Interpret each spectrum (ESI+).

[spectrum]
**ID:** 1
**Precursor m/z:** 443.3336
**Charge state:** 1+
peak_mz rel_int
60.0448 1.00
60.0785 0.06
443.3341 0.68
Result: Tentative composition C23H48NaO6+. A better scan would help confirm this. Some main peaks are unassigned, so the spectrum may be mixed. It comes off at 424 s.

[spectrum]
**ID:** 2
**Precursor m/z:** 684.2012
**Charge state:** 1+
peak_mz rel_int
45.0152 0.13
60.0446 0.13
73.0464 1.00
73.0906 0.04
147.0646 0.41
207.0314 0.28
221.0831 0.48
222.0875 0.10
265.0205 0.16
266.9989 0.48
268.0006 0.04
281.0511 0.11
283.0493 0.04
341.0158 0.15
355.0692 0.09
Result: Reads as siloxane background ion. It comes off at 425 s.

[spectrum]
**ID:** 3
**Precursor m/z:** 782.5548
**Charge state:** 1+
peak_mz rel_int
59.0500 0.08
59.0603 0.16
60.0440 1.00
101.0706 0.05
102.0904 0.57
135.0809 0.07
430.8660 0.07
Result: Low-mass fragments fit 135.0809 C9H11O+, 60.0440 C2H6NO+, 59.0603 C2H7N2+, 59.0500 C3H7O+. No formula scored well. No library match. It comes off at 424 s.

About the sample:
Organism: Thapsia garganica
Preparation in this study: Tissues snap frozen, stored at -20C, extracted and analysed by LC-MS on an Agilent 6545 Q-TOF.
Title: Thapsia Chemical Defense
Tags: Thapsia, Chemical defense, Thapsigargin, Nortrilobolide
